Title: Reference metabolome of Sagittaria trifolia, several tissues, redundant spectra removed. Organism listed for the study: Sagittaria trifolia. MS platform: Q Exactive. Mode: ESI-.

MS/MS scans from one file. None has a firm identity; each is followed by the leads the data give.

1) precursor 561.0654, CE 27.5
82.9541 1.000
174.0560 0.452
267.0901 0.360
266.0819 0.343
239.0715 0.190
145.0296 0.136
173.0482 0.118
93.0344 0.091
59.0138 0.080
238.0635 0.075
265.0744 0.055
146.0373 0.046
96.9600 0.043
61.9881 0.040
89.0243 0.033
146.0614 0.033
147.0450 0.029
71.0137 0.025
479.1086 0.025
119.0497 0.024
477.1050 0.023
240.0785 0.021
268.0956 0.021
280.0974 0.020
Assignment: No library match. No formula scored well. Small ions: 93.0344 C6H5O-, 59.0138 C2H3O2-.

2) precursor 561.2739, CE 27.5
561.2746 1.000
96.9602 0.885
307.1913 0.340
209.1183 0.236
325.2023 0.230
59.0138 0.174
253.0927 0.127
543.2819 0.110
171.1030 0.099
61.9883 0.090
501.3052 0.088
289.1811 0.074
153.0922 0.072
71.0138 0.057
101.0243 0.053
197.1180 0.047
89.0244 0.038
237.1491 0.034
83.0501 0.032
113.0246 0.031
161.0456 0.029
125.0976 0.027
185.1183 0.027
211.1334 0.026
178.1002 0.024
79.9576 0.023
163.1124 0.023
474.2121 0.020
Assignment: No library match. Formula candidates: C27H45O10S- (83% of fragment height). Small ions: 171.1030 C9H15O3-, 101.0243 C4H5O3-, 71.0138 C3H3O2-, 59.0138 C2H3O2-.

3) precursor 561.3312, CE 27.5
279.2329 1.000 <C18H31O2->
504.3099 0.455 <C25H47NO7P- (C2H3NO lost)>
78.9591 0.058 <O3P->
280.2363 0.040
152.9957 0.036
242.0799 0.026
505.3096 0.021
Assignment: Tentative composition C27H50N2O8P-. Estimated probability 0.50.
Structure candidates for C27H51N2O8P [M-H]-, most likely first: CCCCCC=CCC=CCCCCCCCC(=O)OCC(COP(=O)(O)OCCN(C)C)OC(=O)NC (in silico), p=0.13; other, p=0.87

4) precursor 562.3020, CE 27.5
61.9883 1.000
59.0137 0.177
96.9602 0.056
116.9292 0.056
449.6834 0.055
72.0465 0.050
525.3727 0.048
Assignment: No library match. Formula candidates: C30H44NO9- (55% of fragment height). Under C30H44NO9-: main product ions: 72.0465 C3H6NO-, 59.0137 C2H3O2-.

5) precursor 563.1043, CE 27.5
315.0510 1.000 <C16H11O7->
299.0197 0.645
519.1141 0.452 <C24H23O13- (CO2 lost)>
314.0434 0.425 <C16H10O7-•>
271.0250 0.369
300.0275 0.278 <C15H8O7-•>
255.0297 0.179
243.0297 0.177 <C13H7O5->
61.9883 0.082
59.0138 0.054 <C2H3O2->
199.0399 0.054 <C12H7O3->
227.0349 0.043 <C13H7O4->
151.0040 0.039
272.0316 0.035
311.0569 0.028
101.0247 0.026
287.0560 0.026
316.0546 0.026
73.0296 0.025
520.1133 0.024
Assignment: Likely Isorhamnetin 3-(6''-malonylglucoside), COc1cc(-c2oc3cc(O)cc(O)c3c(=O)c2OC2OC(COC(=O)CC(=O)O)C(O)C(O)C2O)ccc1O or a close isomer (C25H24O15, [M-H]-). Class: Flavonoids. Estimated probability 0.90.
Structure candidates for C25H24O15 [M-H]-, most likely first: Isorhamnetin 3-(6''-malonylglucoside), COc1cc(-c2oc3cc(O)cc(O)c3c(=O)c2OC2OC(COC(=O)CC(=O)O)C(O)C(O)C2O)ccc1O, p=0.31; other, p=0.69

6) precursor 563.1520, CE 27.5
134.0473 1.000 <C5H4N5->
563.1519 0.130 <C20H24N10O8P- (precursor)>
78.9590 0.102 <O3P->
107.0365 0.054 <C4H3N4->
428.0976 0.031
195.0063 0.026
330.0603 0.021
Assignment: [M-H]- of C20H25N10O8P; a weak lead is dApdA, Nc1ncnc2c1ncn2C1CC(O)C(COP(=O)(O)OC2CC(n3cnc4c(N)ncnc43)OC2CO)O1 or something close to it. Class: Purine nucleotides. Estimated probability 0.52.
Structure candidates for C20H25N10O8P [M-H]-, most likely first: Nc1ncnc2c1ncn2C1CC(O)C(COP(=O)(O)OCC2OC(n3cnc4c(N)ncnc43)CC2O)O1, p=0.22; dApdA, Nc1ncnc2c1ncn2C1CC(O)C(COP(=O)(O)OC2CC(n3cnc4c(N)ncnc43)OC2CO)O1, p=0.16; other, p=0.62

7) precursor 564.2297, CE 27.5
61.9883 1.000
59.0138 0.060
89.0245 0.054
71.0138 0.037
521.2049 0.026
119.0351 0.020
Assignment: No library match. No formula scored well. Small ions: 89.0245 C3H5O3-, 59.0138 C2H3O2-.

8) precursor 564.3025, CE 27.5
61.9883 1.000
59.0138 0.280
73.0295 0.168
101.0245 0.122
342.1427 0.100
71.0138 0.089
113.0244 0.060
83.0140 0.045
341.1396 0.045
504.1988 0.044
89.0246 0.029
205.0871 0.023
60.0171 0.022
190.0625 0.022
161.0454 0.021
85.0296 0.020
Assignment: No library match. No formula scored well. Small ions: 113.0244 C5H5O3-, 101.0245 C4H5O3-, 73.0295 C3H5O2-, 71.0138 C3H3O2-, 59.0138 C2H3O2-.
